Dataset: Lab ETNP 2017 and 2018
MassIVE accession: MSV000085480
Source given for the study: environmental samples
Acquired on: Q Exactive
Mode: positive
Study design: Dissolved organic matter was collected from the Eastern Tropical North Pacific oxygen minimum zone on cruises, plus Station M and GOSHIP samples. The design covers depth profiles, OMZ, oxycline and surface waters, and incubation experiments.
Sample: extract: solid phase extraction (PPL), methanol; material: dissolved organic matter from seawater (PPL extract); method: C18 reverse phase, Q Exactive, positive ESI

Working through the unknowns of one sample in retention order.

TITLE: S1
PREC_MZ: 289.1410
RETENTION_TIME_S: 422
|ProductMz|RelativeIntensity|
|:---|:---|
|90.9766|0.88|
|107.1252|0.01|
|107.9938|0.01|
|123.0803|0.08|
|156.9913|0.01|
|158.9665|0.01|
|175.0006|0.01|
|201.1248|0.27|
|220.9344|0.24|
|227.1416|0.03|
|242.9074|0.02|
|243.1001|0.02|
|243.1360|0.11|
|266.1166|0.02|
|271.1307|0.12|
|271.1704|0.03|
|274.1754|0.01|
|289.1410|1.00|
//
Ion formula C15H22NaO4+; adduct and structure open. A better scan would help confirm this.

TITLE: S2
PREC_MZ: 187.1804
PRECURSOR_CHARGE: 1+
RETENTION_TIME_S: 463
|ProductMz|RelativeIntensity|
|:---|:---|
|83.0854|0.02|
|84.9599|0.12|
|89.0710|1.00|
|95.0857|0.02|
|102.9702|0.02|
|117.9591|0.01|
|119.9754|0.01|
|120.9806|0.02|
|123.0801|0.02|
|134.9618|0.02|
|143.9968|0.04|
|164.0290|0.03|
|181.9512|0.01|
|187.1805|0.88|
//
C10H23N2O+; most likely C10H22N2O as [M+H]+. No structure assigned. (p = 0.87).
Peak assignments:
m/z 187.1805 precursor
m/z 89.0710 C3H9N2O+ (C7H14 lost)

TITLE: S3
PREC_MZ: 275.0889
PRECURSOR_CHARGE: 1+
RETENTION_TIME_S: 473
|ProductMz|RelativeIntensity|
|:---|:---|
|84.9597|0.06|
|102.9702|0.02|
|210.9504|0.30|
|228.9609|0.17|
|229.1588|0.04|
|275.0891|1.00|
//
Reads as inorganic or metal-containing ion. A better scan would help confirm this. (p = 0.78)

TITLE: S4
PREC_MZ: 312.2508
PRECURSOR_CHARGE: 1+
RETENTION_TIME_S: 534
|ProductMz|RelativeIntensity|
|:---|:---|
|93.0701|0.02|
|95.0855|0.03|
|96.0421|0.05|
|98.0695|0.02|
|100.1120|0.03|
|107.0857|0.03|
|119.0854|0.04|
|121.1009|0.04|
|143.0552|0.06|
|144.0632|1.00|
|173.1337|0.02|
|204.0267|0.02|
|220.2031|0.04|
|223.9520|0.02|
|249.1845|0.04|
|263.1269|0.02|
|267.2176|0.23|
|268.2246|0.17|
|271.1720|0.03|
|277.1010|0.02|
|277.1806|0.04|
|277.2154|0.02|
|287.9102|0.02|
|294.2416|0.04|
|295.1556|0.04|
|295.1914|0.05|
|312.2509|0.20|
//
Ion formula probably C16H35NNaO3+. This ion alone may not settle the call. (p = 0.74).
Peak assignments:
m/z 312.2509 precursor
m/z 268.2246 C14H31NNaO2+ (C2H4O lost)
m/z 144.0632 C4H11NNaO3+
m/z 96.0421 C3H7NNaO+

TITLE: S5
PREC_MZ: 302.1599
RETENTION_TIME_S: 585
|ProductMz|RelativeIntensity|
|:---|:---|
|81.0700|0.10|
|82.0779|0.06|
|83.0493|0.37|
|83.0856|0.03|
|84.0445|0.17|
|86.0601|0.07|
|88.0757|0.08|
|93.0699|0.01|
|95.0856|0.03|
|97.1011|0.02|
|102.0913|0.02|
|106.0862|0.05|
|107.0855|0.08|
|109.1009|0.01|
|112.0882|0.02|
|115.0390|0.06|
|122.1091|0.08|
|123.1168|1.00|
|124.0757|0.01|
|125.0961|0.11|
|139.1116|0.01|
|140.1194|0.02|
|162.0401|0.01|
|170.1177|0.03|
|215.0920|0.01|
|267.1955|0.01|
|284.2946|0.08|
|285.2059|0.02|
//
Ion formula probably C14H24NO6+. (p = 0.53).
Peak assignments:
m/z 125.0961 C8H13O+
m/z 123.1168 C9H15+
m/z 115.0390 C5H7O3+
m/z 107.0855 C8H11+
m/z 106.0862 C4H12NO2+
m/z 88.0757 C4H10NO+
m/z 86.0601 C4H8NO+
m/z 84.0445 C4H6NO+
m/z 83.0493 C5H7O+
m/z 81.0700 C6H9+

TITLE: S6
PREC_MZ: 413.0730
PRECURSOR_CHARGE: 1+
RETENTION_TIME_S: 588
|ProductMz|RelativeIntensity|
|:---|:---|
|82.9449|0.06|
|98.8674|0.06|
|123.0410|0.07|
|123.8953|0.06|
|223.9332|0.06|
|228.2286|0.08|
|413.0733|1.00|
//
Reads as inorganic or metal-containing ion. (p = 0.65)

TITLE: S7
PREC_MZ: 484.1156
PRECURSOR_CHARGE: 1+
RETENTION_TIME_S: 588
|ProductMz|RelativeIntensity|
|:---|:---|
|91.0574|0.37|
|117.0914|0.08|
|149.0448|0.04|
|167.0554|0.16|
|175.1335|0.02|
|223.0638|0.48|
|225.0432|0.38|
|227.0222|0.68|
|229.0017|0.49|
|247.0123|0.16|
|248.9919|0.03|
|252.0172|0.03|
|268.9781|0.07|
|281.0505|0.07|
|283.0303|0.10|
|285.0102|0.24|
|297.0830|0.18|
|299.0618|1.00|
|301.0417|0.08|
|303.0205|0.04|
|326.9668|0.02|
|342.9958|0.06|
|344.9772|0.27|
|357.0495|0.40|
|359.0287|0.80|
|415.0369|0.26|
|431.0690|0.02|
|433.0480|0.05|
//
Reads as siloxane background ion. (p = 0.95)

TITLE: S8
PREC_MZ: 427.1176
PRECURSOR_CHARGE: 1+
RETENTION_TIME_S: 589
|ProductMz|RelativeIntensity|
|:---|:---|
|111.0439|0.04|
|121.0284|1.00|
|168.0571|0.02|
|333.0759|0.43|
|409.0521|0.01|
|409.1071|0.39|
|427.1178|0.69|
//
Ion formula probably C26H19O6+. (p = 0.56).
Peak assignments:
m/z 427.1178 precursor
m/z 409.1071 C26H17O5+ (H2O lost)
m/z 333.0759 C20H13O5+ (C6H6O lost)
m/z 121.0284 C7H5O2+

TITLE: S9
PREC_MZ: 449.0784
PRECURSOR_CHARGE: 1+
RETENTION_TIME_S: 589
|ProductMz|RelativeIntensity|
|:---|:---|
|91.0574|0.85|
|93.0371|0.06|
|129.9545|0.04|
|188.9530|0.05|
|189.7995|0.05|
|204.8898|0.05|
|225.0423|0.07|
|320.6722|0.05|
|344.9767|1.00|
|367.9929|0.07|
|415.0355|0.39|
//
Ranked ion formulas (unconfirmed): C21H16F3N2O4S+ 0.52. The first would be C21H15F3N2O4S as [M+H]+. Under C21H16F3N2O4S+: assigned ions: 415.0355 C20H10F3N2O3S+, 93.0371 C3H9OS+.

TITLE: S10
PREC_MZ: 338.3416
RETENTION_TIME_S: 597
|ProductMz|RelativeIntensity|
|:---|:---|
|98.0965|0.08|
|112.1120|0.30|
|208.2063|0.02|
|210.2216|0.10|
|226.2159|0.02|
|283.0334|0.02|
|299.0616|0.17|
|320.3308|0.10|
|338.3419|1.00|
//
Ion formula probably C22H44NO+. (p = 0.84).
Peak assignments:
m/z 338.3419 precursor
m/z 320.3308 C22H42N+ (H2O lost)
m/z 226.2159 C14H28NO+
m/z 210.2216 C14H28N+
m/z 208.2063 C14H26N+
m/z 112.1120 C7H14N+
m/z 98.0965 C6H12N+

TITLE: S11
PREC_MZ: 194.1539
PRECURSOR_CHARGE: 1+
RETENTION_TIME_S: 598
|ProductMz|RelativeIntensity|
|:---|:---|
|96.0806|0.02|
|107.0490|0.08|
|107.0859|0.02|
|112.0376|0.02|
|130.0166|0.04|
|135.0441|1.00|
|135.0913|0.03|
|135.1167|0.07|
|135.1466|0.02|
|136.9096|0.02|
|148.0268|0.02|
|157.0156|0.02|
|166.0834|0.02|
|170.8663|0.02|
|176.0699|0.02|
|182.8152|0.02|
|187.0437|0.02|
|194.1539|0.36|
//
Ion formula probably C12H20NO+.

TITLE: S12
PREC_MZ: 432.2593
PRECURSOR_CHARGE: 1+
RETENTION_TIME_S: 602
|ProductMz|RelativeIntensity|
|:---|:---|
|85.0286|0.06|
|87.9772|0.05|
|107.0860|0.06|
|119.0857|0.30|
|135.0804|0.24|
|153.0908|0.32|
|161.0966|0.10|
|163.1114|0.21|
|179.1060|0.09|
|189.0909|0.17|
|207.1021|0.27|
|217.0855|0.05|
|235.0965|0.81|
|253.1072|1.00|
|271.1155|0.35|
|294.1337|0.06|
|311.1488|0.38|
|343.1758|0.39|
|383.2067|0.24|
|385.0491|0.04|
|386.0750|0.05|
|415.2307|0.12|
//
Ion formula probably C21H38NO8+. A better scan would help confirm this. (p = 0.70).
Peak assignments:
m/z 415.2307 C21H35O8+ (NH3 lost)
m/z 383.2067 C20H31O7+ (CH7NO lost)
m/z 343.1758 C17H27O7+ (C4H11NO lost)
m/z 235.0965 C13H15O4+
m/z 217.0855 C13H13O3+
m/z 207.1021 C12H15O3+
m/z 189.0909 C12H13O2+
m/z 179.1060 C11H15O2+
m/z 163.1114 C11H15O+
m/z 161.0966 C11H13O+
m/z 153.0908 C9H13O2+
m/z 135.0804 C9H11O+
m/z 119.0857 C9H11+
m/z 107.0860 C8H11+
m/z 85.0286 C4H5O2+

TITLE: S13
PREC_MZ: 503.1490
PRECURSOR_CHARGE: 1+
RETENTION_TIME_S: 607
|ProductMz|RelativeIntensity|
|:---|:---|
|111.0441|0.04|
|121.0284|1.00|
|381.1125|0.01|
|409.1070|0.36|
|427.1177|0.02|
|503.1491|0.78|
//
C32H23O6+; most likely C32H22O6 as [M+H]+. No structure assigned. Class: Benzene and substituted derivatives. (p = 0.89).
Peak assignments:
m/z 503.1491 precursor
m/z 409.1070 C26H17O5+ (C6H6O lost)
m/z 121.0284 C7H5O2+

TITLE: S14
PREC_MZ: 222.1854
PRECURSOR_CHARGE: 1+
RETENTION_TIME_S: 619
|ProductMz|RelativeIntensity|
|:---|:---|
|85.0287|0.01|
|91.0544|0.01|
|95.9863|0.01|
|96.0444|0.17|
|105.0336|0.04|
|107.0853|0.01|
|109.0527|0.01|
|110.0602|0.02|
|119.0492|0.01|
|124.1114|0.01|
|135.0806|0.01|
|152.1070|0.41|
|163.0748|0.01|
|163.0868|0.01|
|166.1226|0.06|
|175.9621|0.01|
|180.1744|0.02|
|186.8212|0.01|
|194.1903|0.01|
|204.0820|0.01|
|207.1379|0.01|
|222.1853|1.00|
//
C14H24NO+; most likely C14H23NO as [M+H]+. No structure assigned. (p = 0.88).
Peak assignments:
m/z 222.1853 precursor
m/z 166.1226 C10H16NO+ (C4H8 lost)
m/z 152.1070 C9H14NO+ (C5H10 lost)
m/z 110.0602 C6H8NO+
m/z 105.0336 C7H5O+
m/z 96.0444 C5H6NO+

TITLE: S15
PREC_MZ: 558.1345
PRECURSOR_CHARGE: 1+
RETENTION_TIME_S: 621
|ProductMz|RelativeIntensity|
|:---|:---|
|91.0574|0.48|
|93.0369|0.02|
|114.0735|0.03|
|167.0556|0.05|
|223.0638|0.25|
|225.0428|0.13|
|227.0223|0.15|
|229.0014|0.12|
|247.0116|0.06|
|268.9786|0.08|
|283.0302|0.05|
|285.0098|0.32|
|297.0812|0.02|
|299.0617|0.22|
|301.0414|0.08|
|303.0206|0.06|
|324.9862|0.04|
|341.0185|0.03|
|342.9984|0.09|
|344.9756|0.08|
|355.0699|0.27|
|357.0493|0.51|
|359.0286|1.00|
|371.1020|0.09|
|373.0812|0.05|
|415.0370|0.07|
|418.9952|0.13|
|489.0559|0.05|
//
Reads as siloxane background ion. (p = 0.95)

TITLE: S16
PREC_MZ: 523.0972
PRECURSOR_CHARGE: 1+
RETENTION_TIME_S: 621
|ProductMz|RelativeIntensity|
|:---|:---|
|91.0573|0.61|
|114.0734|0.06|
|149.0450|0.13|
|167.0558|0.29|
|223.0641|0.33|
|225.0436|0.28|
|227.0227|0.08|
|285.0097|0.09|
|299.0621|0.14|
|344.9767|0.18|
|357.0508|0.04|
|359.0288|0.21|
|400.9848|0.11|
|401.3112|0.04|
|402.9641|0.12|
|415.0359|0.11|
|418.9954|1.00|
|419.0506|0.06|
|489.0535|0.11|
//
Reads as siloxane background ion. (p = 0.95)

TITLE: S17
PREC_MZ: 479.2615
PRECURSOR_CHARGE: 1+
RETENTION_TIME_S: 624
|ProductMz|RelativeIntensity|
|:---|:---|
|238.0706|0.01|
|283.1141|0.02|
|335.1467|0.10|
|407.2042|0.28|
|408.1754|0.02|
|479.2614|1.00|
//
Ion formula probably C24H40NaO8+. (p = 0.89).
Peak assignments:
m/z 479.2614 precursor
m/z 407.2042 C20H32NaO7+ (C4H8O lost)
m/z 335.1467 C16H24NaO6+
m/z 283.1141 C12H20NaO6+

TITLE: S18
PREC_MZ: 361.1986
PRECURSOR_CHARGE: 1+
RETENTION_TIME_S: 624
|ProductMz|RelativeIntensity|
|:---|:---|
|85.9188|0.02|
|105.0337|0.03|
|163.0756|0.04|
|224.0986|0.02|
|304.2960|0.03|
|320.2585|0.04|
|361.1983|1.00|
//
Ion formula probably C19H30NaO5+.

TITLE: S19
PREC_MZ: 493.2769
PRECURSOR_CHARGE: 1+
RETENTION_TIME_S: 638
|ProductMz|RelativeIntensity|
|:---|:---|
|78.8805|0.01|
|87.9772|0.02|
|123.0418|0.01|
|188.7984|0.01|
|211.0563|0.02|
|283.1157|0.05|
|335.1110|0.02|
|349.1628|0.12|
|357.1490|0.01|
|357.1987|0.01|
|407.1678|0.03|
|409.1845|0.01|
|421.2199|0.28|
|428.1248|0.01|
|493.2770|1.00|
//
C25H42NaO8+; most likely C25H42O8 as [M+Na]+. No structure assigned. (p = 0.70).
Peak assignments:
m/z 493.2770 precursor
m/z 421.2199 C21H34NaO7+ (C4H8O lost)
m/z 409.1845 C19H30NaO8+ (C6H12 lost)
m/z 407.1678 C19H28NaO8+ (C6H14 lost)
m/z 349.1628 C17H26NaO6+
m/z 335.1110 C15H20NaO7+
m/z 283.1157 C12H20NaO6+
